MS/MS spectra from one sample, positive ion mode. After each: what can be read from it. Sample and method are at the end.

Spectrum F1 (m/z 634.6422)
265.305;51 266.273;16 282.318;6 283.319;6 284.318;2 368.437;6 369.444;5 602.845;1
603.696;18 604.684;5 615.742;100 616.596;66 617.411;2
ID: Reads as inorganic or metal-containing ion. A better scan would help confirm this. Eluted at 1508 s.

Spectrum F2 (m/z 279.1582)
149.023;100 [C8H5O3+ (loss of C8H18O)]
ID: Likely formula C16H22O4 ([M+H]+, ion C16H23O4+). Class: Benzene and substituted derivatives. A better scan would help confirm this. Eluted at 1520 s.
Structure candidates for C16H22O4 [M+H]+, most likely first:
- Dibutyl phthalate, CCCCOC(=O)c1ccccc1C(=O)OCCCC 0.25
- Diisobutyl phthalate, CC(C)COC(=O)c1ccccc1C(=O)OCC(C)C 0.07
- Octyl hydrogen phthalate, CCCCCCCCOC(=O)c1ccccc1C(=O)O 0.05
- not listed 0.63

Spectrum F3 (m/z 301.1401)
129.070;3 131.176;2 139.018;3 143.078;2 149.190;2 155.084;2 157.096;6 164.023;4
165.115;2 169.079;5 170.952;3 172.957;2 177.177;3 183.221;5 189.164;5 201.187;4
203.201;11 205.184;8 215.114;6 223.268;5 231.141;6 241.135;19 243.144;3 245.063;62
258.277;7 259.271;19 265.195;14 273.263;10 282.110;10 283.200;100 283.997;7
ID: Composition C16H22NaO4+; not identified further. This ion alone may not settle the call. Eluted at 1500 s.

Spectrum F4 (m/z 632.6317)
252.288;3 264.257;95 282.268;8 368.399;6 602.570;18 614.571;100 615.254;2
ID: Tentative composition C42H82NO2+. A better scan would help confirm this. Some main peaks are unassigned, so the spectrum may be mixed. Eluted at 1510 s.

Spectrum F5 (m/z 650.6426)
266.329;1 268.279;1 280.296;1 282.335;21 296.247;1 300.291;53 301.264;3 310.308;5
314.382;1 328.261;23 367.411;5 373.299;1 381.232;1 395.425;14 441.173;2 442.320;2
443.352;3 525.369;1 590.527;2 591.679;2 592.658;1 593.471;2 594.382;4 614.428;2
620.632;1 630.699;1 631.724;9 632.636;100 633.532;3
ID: Composition C42H84NO3+; not identified further. Eluted at 1516 s.

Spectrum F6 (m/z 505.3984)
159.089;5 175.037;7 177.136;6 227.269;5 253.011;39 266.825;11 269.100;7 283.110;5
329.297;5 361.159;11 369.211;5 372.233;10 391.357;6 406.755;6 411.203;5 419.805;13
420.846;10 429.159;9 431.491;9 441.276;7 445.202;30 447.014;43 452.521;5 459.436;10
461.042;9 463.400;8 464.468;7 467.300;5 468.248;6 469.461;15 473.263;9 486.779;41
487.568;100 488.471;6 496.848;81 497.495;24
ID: Tentative composition C30H53N2O4+. A better scan would help confirm this. Some main peaks are unassigned, so the spectrum may be mixed. Eluted at 1496 s.

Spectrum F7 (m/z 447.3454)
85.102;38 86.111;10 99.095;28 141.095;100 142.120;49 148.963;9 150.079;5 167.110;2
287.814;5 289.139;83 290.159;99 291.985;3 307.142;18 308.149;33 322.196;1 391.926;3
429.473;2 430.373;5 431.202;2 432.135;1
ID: Tentative composition C28H47O4+. A better scan would help confirm this. Some main peaks are unassigned, so the spectrum may be mixed. Eluted at 1517 s.

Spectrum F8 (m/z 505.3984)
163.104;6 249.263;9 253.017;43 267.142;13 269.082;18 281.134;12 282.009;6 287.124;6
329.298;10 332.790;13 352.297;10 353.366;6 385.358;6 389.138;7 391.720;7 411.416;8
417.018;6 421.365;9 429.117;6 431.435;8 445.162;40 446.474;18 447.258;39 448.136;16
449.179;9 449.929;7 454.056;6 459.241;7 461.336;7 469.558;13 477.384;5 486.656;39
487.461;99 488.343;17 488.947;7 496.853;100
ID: Tentative composition C30H53N2O4+. A better scan would help confirm this. Some main peaks are unassigned, so the spectrum may be mixed. Eluted at 1518 s.

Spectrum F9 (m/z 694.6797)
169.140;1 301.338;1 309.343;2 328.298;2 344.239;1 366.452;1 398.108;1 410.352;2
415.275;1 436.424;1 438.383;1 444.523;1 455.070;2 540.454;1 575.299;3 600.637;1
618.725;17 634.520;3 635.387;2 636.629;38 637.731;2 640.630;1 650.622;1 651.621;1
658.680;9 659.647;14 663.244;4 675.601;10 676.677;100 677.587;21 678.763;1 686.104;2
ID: Reads as inorganic or metal-containing ion. Eluted at 1486 s.

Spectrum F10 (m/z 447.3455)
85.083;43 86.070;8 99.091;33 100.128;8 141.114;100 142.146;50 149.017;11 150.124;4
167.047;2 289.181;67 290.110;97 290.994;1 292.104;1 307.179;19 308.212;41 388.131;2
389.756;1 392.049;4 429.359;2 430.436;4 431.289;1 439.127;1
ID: Tentative composition C28H47O4+. A better scan would help confirm this. Some main peaks are unassigned, so the spectrum may be mixed. Eluted at 1495 s.

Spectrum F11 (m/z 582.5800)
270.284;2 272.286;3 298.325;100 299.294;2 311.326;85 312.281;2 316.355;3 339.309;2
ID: Tentative composition C37H76NO3+. A better scan would help confirm this. Eluted at 1489 s.

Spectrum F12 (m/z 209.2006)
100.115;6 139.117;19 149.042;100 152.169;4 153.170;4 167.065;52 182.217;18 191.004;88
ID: Composition C13H25N2+; not identified further. A better scan would help confirm this. Some main peaks are unassigned, so the spectrum may be mixed. Eluted at 1483 s.

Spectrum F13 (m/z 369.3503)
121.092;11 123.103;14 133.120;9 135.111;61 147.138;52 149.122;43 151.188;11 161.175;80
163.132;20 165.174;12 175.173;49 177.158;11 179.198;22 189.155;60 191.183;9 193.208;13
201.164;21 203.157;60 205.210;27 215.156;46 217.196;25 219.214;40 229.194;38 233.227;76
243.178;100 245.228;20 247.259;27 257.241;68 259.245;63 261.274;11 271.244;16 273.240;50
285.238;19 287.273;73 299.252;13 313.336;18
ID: Tentative composition C27H45+. A better scan would help confirm this. Some main peaks are unassigned, so the spectrum may be mixed. Eluted at 1512 s.

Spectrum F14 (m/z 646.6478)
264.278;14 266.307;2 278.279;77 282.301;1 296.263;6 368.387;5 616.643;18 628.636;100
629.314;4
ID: Tentative composition C43H84NO2+. A better scan would help confirm this. Eluted at 1522 s.

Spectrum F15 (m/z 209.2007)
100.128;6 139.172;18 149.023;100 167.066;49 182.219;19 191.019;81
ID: Composition C13H25N2+; not identified further. A better scan would help confirm this. Some main peaks are unassigned, so the spectrum may be mixed. Eluted at 1505 s.

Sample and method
Species: Homo sapiens
Sample: material: plasma; extract: modified Folch chloroform/methanol; method: LC-MS positive mode, Orbitrap Velos, CSH column
Project: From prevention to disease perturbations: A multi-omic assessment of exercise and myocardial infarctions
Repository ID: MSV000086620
